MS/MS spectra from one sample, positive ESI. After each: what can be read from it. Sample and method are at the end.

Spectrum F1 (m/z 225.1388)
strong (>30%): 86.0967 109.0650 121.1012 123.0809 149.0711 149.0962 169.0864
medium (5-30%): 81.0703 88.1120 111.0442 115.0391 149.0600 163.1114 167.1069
By mass alone: 121.1012 C9H13+, 88.1120 C5H14N+, 86.0967 C5H12N+. No confident formula. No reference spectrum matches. It comes off at 3.4 min.

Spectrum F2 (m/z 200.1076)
strong (>30%): 122.0604 [C7H8NO+ (C6H6 lost)] 200.1068 [precursor]
medium (5-30%): 123.0801 [C8H11O+ (C5H3N lost)] 131.0492 [C9H7O+ (C4H7N lost)]
weak (<5%): 85.0646 [C5H9O+] 96.0444 123.0635 130.9673 158.9489
Ion formula probably C13H14NO+. Confidence 0.77. It comes off at 3.7 min.

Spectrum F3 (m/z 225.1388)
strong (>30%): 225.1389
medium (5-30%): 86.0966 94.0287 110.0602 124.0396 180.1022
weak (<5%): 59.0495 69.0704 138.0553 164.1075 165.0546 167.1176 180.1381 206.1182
By mass alone: 86.0966 C5H12N+. No confident formula. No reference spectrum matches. It comes off at 3.4 min.

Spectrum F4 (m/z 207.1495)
strong (>30%): 207.1498 [precursor]
medium (5-30%): 82.0654 [C5H8N+] 84.9600 94.0289 [C5H4NO+] 110.0605 [C6H8NO+ (C6H11N lost)] 111.0442 125.9869 148.1124 [C10H14N+ (C2H5NO lost)] 190.1238 [C12H16NO+ (NH3 lost)]
weak (<5%): 108.0808 [C7H10N+ (C5H9NO lost)] 151.0870 [C8H11N2O+ (C4H8 lost)] 165.1392 [C10H17N2+ (C2H2O lost)] 176.1084 180.1393 [C11H18NO+ (HCN lost)]
Ion formula C12H19N2O+; adduct and structure open. Confidence 0.90. It comes off at 3.7 min.

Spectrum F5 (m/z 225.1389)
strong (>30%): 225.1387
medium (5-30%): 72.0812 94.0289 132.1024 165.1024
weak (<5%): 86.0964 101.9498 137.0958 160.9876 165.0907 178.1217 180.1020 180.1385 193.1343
By mass alone: 132.1024 C6H14NO2+, 86.0964 C5H12N+, 72.0812 C4H10N+. No confident formula. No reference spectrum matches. It comes off at 3.5 min.

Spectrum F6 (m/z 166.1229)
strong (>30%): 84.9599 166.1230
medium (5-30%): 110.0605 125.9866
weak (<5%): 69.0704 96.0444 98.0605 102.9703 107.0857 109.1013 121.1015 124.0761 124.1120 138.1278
Ion formula probably C10H16NO+. It comes off at 3.5 min.

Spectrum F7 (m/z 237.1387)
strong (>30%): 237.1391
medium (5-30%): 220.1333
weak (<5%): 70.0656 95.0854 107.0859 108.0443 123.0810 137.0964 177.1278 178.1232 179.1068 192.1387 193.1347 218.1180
By mass alone: 95.0854 C7H11+, 70.0656 C4H8N+. No confident formula. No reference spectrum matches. It comes off at 3.4 min.

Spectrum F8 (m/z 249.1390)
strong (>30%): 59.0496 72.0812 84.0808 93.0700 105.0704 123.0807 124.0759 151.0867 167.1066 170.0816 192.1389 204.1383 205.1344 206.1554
By mass alone: 105.0704 C8H9+, 93.0700 C7H9+, 84.0808 C5H10N+, 72.0812 C4H10N+. No confident formula. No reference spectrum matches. It comes off at 3.6 min.

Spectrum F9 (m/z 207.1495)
strong (>30%): 70.0655 [C4H8N+] 84.0811 [C5H10N+] 91.0544 [C7H7+] 121.1012 [C9H13+ (C3H6N2O lost)] 149.0965 [C10H13O+ (C2H6N2 lost)] 150.1283 [C10H16N+ (C2H3NO lost)] 153.1026 [C8H13N2O+ (C4H6 lost)] 163.1121 [C11H15O+ (CH4N2 lost)] 164.1073 [C10H14NO+ (C2H5N lost)] 178.1225 [C11H16NO+ (CH3N lost)] 182.1551 191.1069 192.1019 192.1392
Ion formula probably C12H19N2O+. Confidence 0.58. It comes off at 3.5 min.
Candidates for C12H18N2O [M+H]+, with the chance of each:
  1-(2-phenoxyethyl)piperazine, c1ccc(OCCN2CCNCC2)cc1 (0.16)
  not listed (0.84)

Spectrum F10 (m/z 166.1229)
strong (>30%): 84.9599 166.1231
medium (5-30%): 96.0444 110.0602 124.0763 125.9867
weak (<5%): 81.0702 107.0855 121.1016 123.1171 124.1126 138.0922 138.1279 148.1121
Ion formula probably C10H16NO+. It comes off at 3.6 min.

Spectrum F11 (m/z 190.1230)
strong (>30%): 190.1229 [precursor]
medium (5-30%): 105.0702 [C8H9+ (C4H7NO lost)] 148.0758 [C9H10NO+ (C3H6 lost)]
weak (<5%): 91.0544 [C7H7+ (C5H9NO lost)] 97.0467 122.0604 [C7H8NO+ (C5H8 lost)] 122.0971 [C8H12N+ (C4H4O lost)] 131.0862 [C10H11+ (C2H5NO lost)] 134.0969 [C9H12N+ (C3H4O lost)] 145.1010 [C11H13+ (CH3NO lost)] 159.0804 [C11H11O+ (CH5N lost)] 163.1229 174.0926 [C11H12NO+ (CH4 lost)] 175.1471
Ion C12H16NO+, likely [M+H]+ of C12H15NO; structure open. Confidence 0.71. It comes off at 3.6 min.

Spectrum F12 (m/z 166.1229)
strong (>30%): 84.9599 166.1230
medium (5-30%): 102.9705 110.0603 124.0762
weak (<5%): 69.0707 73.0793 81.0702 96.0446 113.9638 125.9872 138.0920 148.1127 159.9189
Ion formula probably C10H16NO+. It comes off at 3.5 min.

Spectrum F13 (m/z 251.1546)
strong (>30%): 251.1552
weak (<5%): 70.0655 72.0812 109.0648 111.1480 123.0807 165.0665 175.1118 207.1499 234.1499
Ion formula probably C17H19N2+. A better scan would help confirm this. It comes off at 3.4 min.

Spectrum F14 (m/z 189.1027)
strong (>30%): 70.0655 [C4H8N+] 105.9632 112.0760 [C6H10NO+ (C5H3N lost)] 124.0760 [C7H10NO+ (C4H3N lost)] 128.0195 131.0859 [C10H11+ (CH2N2O lost)] 135.0921 [C8H11N2+ (C3H2O lost)] 146.0966 [C10H12N+ (HNCO lost)] 148.1124 149.0713 [C8H9N2O+ (C3H4 lost)] 160.0757 [C10H10NO+ (CH3N lost)] 163.1236 164.1072 174.0917
Ion C11H13N2O+, likely [M+H]+ of C11H12N2O; structure open. A better scan would help confirm this. Confidence 0.75. It comes off at 3.3 min.

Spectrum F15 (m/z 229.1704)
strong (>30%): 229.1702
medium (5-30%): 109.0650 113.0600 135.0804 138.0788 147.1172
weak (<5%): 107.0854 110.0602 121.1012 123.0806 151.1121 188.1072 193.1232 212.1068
By mass alone: 147.1172 C11H15+, 121.1012 C9H13+, 107.0854 C8H11+. No confident formula. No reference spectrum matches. It comes off at 3.5 min.

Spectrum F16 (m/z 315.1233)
strong (>30%): 149.0600 [C9H9O2+ (*CCOC(=O)c1ccccc1)]
medium (5-30%): 105.0338 [C7H5O+ benzoyl] 109.0651 [C7H9O+] 123.0807 [C8H11O+] 184.1126
weak (<5%): 70.0654 86.0968 97.0650 [C6H9O+] 99.0444 [C5H7O2+] 113.0598 121.1016 150.0633 169.0860 185.1148
Likely Diethylene glycol dibenzoate, O=C(OCCOCCOC(=O)c1ccccc1)c1ccccc1 (C18H18O5, [M+H]+). Confidence 0.80. It comes off at 3.6 min.
Candidates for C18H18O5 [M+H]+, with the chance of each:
  Diethylene glycol dibenzoate, O=C(OCCOCCOC(=O)c1ccccc1)c1ccccc1 (0.80)
  not listed (0.20)

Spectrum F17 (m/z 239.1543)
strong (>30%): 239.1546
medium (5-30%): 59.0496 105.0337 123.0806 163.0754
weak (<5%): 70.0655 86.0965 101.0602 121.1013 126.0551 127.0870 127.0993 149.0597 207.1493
By mass alone: 121.1013 C9H13+, 86.0965 C5H12N+, 59.0496 C3H7O+. No confident formula. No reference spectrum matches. It comes off at 3.5 min.

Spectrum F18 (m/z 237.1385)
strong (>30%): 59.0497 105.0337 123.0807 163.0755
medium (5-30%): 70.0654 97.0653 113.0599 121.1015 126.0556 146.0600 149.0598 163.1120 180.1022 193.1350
By mass alone: 121.1015 C9H13+, 70.0654 C4H8N+, 59.0497 C3H7O+. No confident formula. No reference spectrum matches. It comes off at 3.4 min.

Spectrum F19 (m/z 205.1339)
strong (>30%): 205.1343 [precursor]
medium (5-30%): 96.0447 [C5H6NO+] 109.0652 [C7H9O+ (C5H8N2 lost)] 123.0807 [C8H11O+ (C4H6N2 lost)] 138.0917 [C8H12NO+ (C4H5N lost)] 160.1122 [C11H14N+ (CH3NO lost)] 169.0868 174.0919 [C11H12NO+ (CH5N lost)] 177.1395 [C11H17N2+ (CO lost)] 188.1070 [C12H14NO+ (NH3 lost)]
weak (<5%): 81.0703 [C6H9+] 124.0759 [C7H10NO+ (C5H7N lost)] 146.0974 [C10H12N+ (C2H5NO lost)] 163.1238 [C10H15N2+ (C2H2O lost)]
Ion formula probably C12H17N2O+. Confidence 0.59. It comes off at 3.7 min.

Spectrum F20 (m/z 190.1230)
strong (>30%): 190.1228 [precursor]
medium (5-30%): 72.0810 [C4H10N+] 91.0543 [C7H7+ (C5H9NO lost)] 98.0965 [C6H12N+ (C6H4O lost)] 105.9633 146.0964 [C10H12N+ (C2H4O lost)] 148.1127 [C10H14N+ (C2H2O lost)] 149.0708 163.1230 174.0912 [C11H12NO+ (CH4 lost)]
weak (<5%): 110.0090 128.0196 131.0499 [C9H7O+ (C3H9N lost)] 131.0859 [C10H11+ (C2H5NO lost)]
Ion formula probably C12H16NO+. Confidence 0.56. It comes off at 3.5 min.

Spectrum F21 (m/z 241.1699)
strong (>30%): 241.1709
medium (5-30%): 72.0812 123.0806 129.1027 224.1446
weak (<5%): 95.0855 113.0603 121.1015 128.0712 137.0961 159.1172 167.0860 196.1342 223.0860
Ion formula probably C16H21N2+. It comes off at 3.4 min.

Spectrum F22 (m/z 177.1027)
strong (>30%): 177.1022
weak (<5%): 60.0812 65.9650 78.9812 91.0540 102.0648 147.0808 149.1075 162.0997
Ion formula probably C10H13N2O+. It comes off at 3.4 min.

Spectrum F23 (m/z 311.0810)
strong (>30%): 108.0442 [C6H6NO+] 156.0117 [C6H6NO2S+ (*S(=O)(=O)c1ccc(N)cc1)] 156.0771 [C6H10N3O2+ (*Nc1cc(OC)nc(OC)n1)] 157.0154 157.0809 158.0070 246.1075
medium (5-30%): 92.0494 [C6H6N+ (*c1ccc(N)cc1)] 109.0480 155.0675 201.9455 218.0237 [C6H8N3O4S+ (*S(=O)(=O)Nc1cc(OC)nc(OC)n1)] 220.0182 [C9H6N3O2S+ (C3H9NO2 lost)] 245.1030 [C12H13N4O2+ (H2O2S lost)]
Likely Sulfadimethoxine, COc1cc(NS(=O)(=O)c2ccc(N)cc2)nc(OC)n1 (C12H14N4O4S, [M+H]+). Class: Benzene and substituted derivatives. Confidence 0.77. It comes off at 3.4 min.
Candidates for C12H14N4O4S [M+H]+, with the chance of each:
  Sulfadimethoxine, COc1cc(NS(=O)(=O)c2ccc(N)cc2)nc(OC)n1 (0.77)
  sulphamoprine, COc1cc(OC)nc(NS(=O)(=O)c2ccc(N)cc2)n1 (0.09)
  Sulfadoxine, COc1ncnc(NS(=O)(=O)c2ccc(N)cc2)c1OC (0.05)
  not listed (0.09)

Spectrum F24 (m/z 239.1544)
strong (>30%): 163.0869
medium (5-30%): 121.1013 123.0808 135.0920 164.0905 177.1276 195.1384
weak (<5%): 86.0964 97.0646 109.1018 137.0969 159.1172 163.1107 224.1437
By mass alone: 135.0920 C8H11N2+, 121.1013 C9H13+. No confident formula. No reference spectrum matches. It comes off at 3.6 min.

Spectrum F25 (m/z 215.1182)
strong (>30%): 97.0649 [C6H9O+] 123.0807 [C8H11O+ (C5H4N2 lost)] 215.1183 [precursor]
medium (5-30%): 69.0702 [C5H9+] 95.0855 [C7H11+] 99.0442 121.1015 [C9H13+ (C4H2N2O lost)] 137.0714 [C7H9N2O+ (C6H6 lost)] 181.1229
weak (<5%): 57.0340 [C3H5O+] 105.0700 [C8H9+] 109.1013 137.0966 [C9H13O+ (C4H2N2 lost)] 188.1075 [C12H14NO+ (HCN lost)]
Ion C13H15N2O+, likely [M+H]+ of C13H14N2O; structure open. Confidence 0.71. It comes off at 3.5 min.

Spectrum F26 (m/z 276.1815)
strong (>30%): 70.0654 73.0652 [C4H9O+] 84.0809 97.0649 [C6H9O+] 99.0442 [C5H7O2+] 101.0596 [C5H9O2+] 123.0799 [C8H11O+] 161.0980 177.1271 [C12H17O+ (CH9NO4 lost)] 183.1027 [C10H15O3+ (C3H11NO2 lost)] 212.1652 [C12H22NO2+ (CH2O2 + H2O lost)] 214.0873 231.1503 259.1434
Ion formula C13H26NO5+; adduct and structure open. A better scan would help confirm this. Confidence 0.91. It comes off at 3.6 min.

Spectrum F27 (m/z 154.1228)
strong (>30%): 57.0703 [C4H9+ (C5H7NO lost)] 58.0657 [C3H8N+ (C6H8O lost)] 81.0701 [C6H9+ (C3H7NO lost)] 97.0648 [C6H9O+ (C3H7N lost)]
medium (5-30%): 69.0702 [C5H9+ (C4H7NO lost)] 71.0859 [C5H11+ (C4H5NO lost)] 72.0811 [C4H10N+ (C5H6O lost)] 83.0857 [C6H11+ (C3H5NO lost)] 86.0599 [C4H8NO+ (C5H8 lost)] 95.0856 [C7H11+ (C2H5NO lost)] 97.1013 [C7H13+ (C2H3NO lost)] 99.0445 100.0758 [C5H10NO+ (C4H6 lost)] 100.1127 [C6H14N+ (C3H2O lost)]
Ion C9H16NO+, likely [M+H]+ of C9H15NO; structure open. Confidence 0.76. It comes off at 3.4 min.

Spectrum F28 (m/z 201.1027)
strong (>30%): 96.0444 [C5H6NO+] 109.0650 [C7H9O+ (C5H4N2 lost)] 123.0804 [C8H11O+ (C4H2N2 lost)] 136.0761 [C8H10NO+ (C4H3N lost)] 158.0967 [C11H12N+ (HNCO lost)] 160.1119 161.0711 [C9H9N2O+ (C3H4 lost)] 169.0866 175.1233 186.0914
medium (5-30%): 106.0653 [C7H8N+ (C5H5NO lost)] 121.1016 127.0282 144.0811 [C10H10N+ (C2H3NO lost)]
Ion C12H13N2O+, likely [M+H]+ of C12H12N2O; structure open. A better scan would help confirm this. Confidence 0.77. It comes off at 3.7 min.

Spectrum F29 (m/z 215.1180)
strong (>30%): 123.0805 [C8H11O+ (C5H4N2 lost)] 144.0814 [C10H10N+ (C3H5NO lost)] 200.1071 200.1434
medium (5-30%): 59.0496 [C3H7O+] 97.0646 [C6H9O+] 121.1012 [C9H13+ (C4H2N2O lost)] 124.0838 131.0859 [C10H11+ (C3H4N2O lost)] 158.0961 [C11H12N+ (C2H3NO lost)] 172.1127 [C12H14N+ (HNCO lost)] 173.1068 [C11H13N2+ (C2H2O lost)] 181.1222 186.0918 [C12H12NO+ (CH3N lost)]
Ion C13H15N2O+, likely [M+H]+ of C13H14N2O; structure open. Confidence 0.78. It comes off at 3.4 min.

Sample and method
Source: Homo sapiens
MS platform: Q Exactive
Preparation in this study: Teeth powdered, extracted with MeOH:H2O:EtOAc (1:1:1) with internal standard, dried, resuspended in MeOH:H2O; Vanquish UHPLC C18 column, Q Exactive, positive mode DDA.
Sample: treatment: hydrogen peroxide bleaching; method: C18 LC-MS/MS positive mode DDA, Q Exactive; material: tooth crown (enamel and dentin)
Title: phase 3 300 human teeth samples
Tags: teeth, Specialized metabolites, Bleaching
